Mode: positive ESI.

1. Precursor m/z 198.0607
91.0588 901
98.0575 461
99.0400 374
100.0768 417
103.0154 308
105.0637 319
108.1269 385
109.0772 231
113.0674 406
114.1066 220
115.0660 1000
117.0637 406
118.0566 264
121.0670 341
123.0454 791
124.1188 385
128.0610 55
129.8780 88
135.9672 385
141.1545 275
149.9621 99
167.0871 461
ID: By mass alone: 123.0454 C7H7O2+, 100.0768 C5H10NO+. Retention time: 10.6 min.

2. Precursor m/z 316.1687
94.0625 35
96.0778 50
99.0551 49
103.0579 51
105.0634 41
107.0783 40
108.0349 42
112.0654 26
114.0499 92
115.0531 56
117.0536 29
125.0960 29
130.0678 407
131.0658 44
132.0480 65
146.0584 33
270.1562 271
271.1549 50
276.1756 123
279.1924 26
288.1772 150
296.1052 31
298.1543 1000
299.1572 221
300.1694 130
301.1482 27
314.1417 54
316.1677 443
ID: C17H22N3O3+; most likely C17H21N3O3 as [M+H]+. No structure assigned. Retention time: 10.7 min.

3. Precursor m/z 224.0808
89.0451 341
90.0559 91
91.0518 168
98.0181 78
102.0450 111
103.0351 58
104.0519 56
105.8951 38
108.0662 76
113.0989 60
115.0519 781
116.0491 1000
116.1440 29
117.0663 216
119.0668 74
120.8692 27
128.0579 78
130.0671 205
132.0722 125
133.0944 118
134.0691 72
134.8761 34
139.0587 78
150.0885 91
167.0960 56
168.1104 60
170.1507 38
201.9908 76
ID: By mass alone: 116.0491 C8H6N+, 108.0662 C3H10NO3+, 90.0559 C3H8NO2+. Retention time: 10.8 min.

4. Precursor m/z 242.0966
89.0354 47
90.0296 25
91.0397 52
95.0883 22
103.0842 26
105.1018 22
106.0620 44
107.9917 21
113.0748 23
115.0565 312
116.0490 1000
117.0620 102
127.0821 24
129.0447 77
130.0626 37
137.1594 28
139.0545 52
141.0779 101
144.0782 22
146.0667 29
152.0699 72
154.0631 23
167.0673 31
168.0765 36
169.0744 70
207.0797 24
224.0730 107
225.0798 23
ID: Unknown. Retention time: 10.8 min.

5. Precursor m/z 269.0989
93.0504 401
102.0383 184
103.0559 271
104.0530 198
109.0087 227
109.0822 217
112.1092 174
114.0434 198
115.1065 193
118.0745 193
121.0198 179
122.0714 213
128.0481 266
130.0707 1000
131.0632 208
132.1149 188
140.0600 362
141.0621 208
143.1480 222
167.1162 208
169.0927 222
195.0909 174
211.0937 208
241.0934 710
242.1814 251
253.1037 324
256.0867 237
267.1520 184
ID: Unknown. Retention time: 10.9 min.

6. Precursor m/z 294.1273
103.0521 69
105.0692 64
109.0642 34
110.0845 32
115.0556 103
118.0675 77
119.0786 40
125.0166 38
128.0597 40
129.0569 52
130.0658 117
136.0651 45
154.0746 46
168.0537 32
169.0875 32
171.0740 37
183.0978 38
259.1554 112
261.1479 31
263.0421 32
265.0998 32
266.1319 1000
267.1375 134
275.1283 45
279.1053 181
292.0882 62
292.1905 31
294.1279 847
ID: Tentative formulas, best first: C16H21ClNO2+ (47% of fragment height). By mass alone: 130.0658 C9H8N+. Retention time: 10.9 min.

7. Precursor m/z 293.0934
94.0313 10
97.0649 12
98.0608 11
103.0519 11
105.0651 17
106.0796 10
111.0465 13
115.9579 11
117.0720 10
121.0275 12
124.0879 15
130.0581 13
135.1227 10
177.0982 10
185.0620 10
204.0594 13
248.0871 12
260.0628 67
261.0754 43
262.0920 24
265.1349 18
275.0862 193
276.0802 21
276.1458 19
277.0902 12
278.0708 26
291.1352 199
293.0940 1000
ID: By mass alone: 105.0651 C3H9N2O2+, 98.0608 C5H8NO+. Retention time: 11.2 min.

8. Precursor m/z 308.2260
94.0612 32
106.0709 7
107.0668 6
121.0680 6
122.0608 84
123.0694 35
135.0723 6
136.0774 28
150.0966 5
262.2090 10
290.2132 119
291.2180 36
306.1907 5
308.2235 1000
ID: Tentative formulas, best first: C18H30NO3+ (43% of fragment height). Top candidate: [M+H]+ of C18H29NO3. If C18H30NO3+: fragments: 290.2132 C18H28NO2+, 122.0608 C7H8NO+. Precursor loses H2O to 290.2132. Retention time: 11.2 min.

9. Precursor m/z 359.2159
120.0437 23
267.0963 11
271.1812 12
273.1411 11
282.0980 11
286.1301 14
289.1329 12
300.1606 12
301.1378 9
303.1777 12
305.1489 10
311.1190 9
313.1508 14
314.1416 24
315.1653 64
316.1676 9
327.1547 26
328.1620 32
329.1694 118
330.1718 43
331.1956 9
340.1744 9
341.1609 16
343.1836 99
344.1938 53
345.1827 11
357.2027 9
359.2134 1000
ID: Ion formula probably C24H27N2O+. Retention time: 11.3 min.

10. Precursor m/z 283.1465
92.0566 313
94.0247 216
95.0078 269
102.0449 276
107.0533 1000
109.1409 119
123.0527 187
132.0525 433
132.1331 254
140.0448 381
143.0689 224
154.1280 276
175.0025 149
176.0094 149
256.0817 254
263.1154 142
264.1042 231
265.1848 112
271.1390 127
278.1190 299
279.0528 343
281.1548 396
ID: C17H19N2O2+; most likely C17H18N2O2 as [M+H]+. No structure assigned. Some main peaks are unassigned, so the spectrum may be mixed. Retention time: 11.4 min.

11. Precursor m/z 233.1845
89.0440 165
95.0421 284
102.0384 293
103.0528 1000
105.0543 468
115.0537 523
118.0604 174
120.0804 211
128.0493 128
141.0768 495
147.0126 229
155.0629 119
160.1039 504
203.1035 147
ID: By mass alone: 105.0543 C4H9O3+. Retention time: 11.5 min.

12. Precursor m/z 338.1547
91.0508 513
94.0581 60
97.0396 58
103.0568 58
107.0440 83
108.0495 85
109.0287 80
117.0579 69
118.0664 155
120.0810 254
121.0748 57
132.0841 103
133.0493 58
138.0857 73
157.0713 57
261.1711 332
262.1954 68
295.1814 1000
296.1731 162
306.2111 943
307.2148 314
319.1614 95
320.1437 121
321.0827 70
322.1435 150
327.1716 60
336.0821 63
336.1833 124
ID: By mass alone: 120.0810 C8H10N+, 118.0664 C8H8N+, 97.0396 C4H5N2O+. Retention time: 11.6 min.

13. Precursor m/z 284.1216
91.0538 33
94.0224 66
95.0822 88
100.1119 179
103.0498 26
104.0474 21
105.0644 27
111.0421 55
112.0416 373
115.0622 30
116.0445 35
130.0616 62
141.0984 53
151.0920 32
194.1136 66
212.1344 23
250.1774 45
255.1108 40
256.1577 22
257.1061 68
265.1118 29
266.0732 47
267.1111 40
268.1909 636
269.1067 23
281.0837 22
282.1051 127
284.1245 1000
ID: By mass alone: 100.1119 C6H14N+, 91.0538 C7H7+. Retention time: 11.8 min.

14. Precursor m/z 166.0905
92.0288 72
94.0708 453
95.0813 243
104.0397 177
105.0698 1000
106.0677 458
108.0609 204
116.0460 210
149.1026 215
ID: Precursor loses C2H4O2 to 106.0677. Retention time: 11.9 min.

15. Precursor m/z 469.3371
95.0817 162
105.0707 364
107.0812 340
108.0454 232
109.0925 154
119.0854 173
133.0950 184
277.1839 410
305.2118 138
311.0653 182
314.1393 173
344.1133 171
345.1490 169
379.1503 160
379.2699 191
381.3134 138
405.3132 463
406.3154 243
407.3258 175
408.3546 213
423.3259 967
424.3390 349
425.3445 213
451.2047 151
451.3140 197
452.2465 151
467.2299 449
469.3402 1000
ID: Precursor loses CO2 to 425.3445, CH2O2 to 423.3259. By mass alone: 119.0854 C9H11+, 108.0454 C6H6NO+, 107.0812 C3H11N2O2+, 105.0707 C8H9+. Retention time: 12.0 min.

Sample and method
Mass spectrometer: micrOTOF-Q II
Study design: Marine bacterial isolates were grown in A1 liquid medium and extracted with ethyl acetate for molecular networking. The runs cover different isolates plus a medium control.
Preparation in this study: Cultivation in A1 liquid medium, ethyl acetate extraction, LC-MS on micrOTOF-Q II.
Run type: medium control
Extract: ethyl acetate
Material: culture extract
Medium: A1 liquid medium
Project: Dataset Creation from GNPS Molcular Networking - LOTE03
Tags: Marine, Bacteria
